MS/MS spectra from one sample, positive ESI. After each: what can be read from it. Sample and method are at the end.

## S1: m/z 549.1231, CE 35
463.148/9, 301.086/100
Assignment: [M+H]+ of C25H24O14; probably Chrysoeriol 7-O-(6''-malonyl-glucoside), COc1cc(-c2cc(=O)c3c(O)cc(OC4OC(COC(=O)CC(=O)O)C(O)C(O)C4O)cc3o2)ccc1O or a near isomer. A better scan would help confirm this. RT 51.6 min.
Peak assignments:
  301.086 = C20H13O3+
Structure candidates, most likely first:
  0.12 Chrysoeriol 7-O-(6''-malonyl-glucoside), COc1cc(-c2cc(=O)c3c(O)cc(OC4OC(COC(=O)CC(=O)O)C(O)C(O)C4O)cc3o2)ccc1O as [M+H]+
  0.04 Peonidin 3-(6''-malonyl-glucoside), COc1cc(-c2[o+]c3cc(O)cc(O)c3cc2OC2OC(COC(=O)CC(=O)O)C(O)C(O)C2O)ccc1O as [M]+
  0.03 Luteolin 4'-methyl ether 7-(6''-malonylglucoside), COc1ccc(-c2cc(=O)c3c(O)cc(OC4OC(COC(=O)CC(=O)O)C(O)C(O)C4O)cc3o2)cc1O as [M+H]+
  0.81 none of these

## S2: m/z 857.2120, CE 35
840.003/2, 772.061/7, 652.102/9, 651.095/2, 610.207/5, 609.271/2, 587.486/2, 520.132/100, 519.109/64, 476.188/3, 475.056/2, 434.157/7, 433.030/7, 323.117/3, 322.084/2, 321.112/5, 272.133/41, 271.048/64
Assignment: Ion formula probably C40H41O21+. A better scan would help confirm this. RT 51.6 min.

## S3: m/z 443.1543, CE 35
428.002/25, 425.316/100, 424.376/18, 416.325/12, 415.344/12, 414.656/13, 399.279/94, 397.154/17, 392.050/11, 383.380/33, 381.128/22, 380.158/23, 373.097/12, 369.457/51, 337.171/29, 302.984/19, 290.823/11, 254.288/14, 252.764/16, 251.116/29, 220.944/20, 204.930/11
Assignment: Ion formula probably C20H27O11+. Another ion of the same compound would help confirm this. Some main peaks are unassigned, so the spectrum may be mixed. RT 51.6 min.

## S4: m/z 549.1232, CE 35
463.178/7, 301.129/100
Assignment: Ion formula probably C25H25O14+. A better scan would help confirm this. RT 51.7 min.

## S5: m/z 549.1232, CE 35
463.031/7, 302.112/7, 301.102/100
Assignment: Tentatively Chrysoeriol 7-O-(6''-malonyl-glucoside), COc1cc(-c2cc(=O)c3c(O)cc(OC4OC(COC(=O)CC(=O)O)C(O)C(O)C4O)cc3o2)ccc1O or a related isomer (C25H24O14, [M+H]+). A better scan would help confirm this. RT 51.7 min.
Peak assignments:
  301.102 = C24H13+
Structure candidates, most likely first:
  0.13 Peonidin 3-(6''-malonyl-glucoside), COc1cc(-c2[o+]c3cc(O)cc(O)c3cc2OC2OC(COC(=O)CC(=O)O)C(O)C(O)C2O)ccc1O as [M]+
  0.07 Chrysoeriol 7-O-(6''-malonyl-glucoside), COc1cc(-c2cc(=O)c3c(O)cc(OC4OC(COC(=O)CC(=O)O)C(O)C(O)C4O)cc3o2)ccc1O as [M+H]+
  0.05 Luteolin 4'-methyl ether 7-(6''-malonylglucoside), COc1ccc(-c2cc(=O)c3c(O)cc(OC4OC(COC(=O)CC(=O)O)C(O)C(O)C4O)cc3o2)cc1O as [M+H]+
  0.75 none of these

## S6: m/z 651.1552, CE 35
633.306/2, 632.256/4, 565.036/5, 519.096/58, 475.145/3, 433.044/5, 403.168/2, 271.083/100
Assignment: Composition C29H31O17+; not identified further. A better scan would help confirm this. RT 51.7 min.

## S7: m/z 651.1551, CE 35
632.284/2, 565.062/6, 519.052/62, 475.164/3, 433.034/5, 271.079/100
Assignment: Composition C29H31O17+; not identified further. A better scan would help confirm this. RT 51.7 min.

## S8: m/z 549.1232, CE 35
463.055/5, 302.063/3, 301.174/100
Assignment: Composition C25H25O14+; not identified further. A better scan would help confirm this. Some main peaks are unassigned, so the spectrum may be mixed. RT 51.7 min.

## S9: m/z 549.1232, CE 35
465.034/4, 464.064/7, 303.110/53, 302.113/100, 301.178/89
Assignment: Composition C25H25O14+; not identified further. A better scan would help confirm this. RT 51.8 min.

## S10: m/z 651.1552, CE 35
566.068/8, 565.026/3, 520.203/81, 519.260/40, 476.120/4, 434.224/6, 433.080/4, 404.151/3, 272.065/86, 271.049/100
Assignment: Composition C29H31O17+; not identified further. A better scan would help confirm this. Some main peaks are unassigned, so the spectrum may be mixed. RT 51.8 min.

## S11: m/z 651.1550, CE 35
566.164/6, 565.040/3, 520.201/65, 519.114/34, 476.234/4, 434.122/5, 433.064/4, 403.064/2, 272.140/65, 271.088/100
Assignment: Composition C29H31O17+; not identified further. A better scan would help confirm this. Some main peaks are unassigned, so the spectrum may be mixed. RT 51.8 min.

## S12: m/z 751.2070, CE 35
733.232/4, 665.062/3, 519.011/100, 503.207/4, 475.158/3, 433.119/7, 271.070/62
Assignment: Candidate ion formulas, none certain: C28H40N4O18P+, score 0.09. RT 51.8 min.

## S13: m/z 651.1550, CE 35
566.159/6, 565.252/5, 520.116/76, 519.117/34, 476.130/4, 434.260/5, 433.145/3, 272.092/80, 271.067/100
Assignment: Composition C29H31O17+; not identified further. A better scan would help confirm this. RT 51.9 min.

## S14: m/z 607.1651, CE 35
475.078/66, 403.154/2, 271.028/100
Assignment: Composition C28H31O15+; not identified further. A better scan would help confirm this. RT 51.9 min.

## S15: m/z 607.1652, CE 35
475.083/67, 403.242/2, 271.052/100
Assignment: Composition C28H31O15+; not identified further. A better scan would help confirm this. RT 51.9 min.

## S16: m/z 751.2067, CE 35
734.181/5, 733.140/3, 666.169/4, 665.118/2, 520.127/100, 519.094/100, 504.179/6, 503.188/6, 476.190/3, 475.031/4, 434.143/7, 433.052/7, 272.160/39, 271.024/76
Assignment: Candidate ion formulas, none certain: C28H40N4O18P+, score 0.50. The first would be C28H39N4O18P as [M+H]+. If C28H40N4O18P+: fragments: 734.181 C28H37N3O18P+, 272.160 C12H22N3O4+. RT 51.9 min.

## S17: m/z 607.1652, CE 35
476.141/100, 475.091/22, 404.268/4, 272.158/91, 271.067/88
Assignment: Composition C28H31O15+; not identified further. A better scan would help confirm this. RT 51.9 min.

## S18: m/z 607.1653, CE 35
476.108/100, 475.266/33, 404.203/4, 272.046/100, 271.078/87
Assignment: Composition C28H31O15+; not identified further. A better scan would help confirm this. RT 51.9 min.

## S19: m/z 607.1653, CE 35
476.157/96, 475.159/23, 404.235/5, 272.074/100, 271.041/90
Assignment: Composition C28H31O15+; not identified further. A better scan would help confirm this. RT 52.0 min.

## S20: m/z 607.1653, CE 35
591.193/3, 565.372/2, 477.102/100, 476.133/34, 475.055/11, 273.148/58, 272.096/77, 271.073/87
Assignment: Ion C28H31O15+, likely [M+H]+ of C28H30O15; structure open. A better scan would help confirm this. RT 52.0 min.
Peak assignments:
  477.102 = C22H21O12+ loss of C6H10O3
  476.133 = C23H24O11+•
  273.148 = C17H21O3+

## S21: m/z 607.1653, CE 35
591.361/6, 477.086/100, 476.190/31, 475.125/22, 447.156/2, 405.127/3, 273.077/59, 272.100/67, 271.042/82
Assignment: Ion C28H31O15+, likely [M+H]+ of C28H30O15; structure open. A better scan would help confirm this. RT 52.0 min.
Peak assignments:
  477.086 = C18H21O15+ loss of C10H10
  475.125 = C23H23O11+ loss of C5H8O4
  273.077 = C15H13O5+

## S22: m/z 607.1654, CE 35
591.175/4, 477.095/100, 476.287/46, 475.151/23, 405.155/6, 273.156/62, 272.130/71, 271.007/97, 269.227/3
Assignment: Composition C28H31O15+; not identified further. A better scan would help confirm this. Some main peaks are unassigned, so the spectrum may be mixed. RT 52.0 min.

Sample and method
Listed for the study as a whole: Petroselinum crispum, blank sample
Acquired on: LTQ-FT (Thermo Fisher Scientific)
Run details: treatment: greenhouse grown, 34S labeled; organism: Petroselinum crispum; tissue: shoot; cultivar: Paramount
Title: LC-MS analysis of parsley
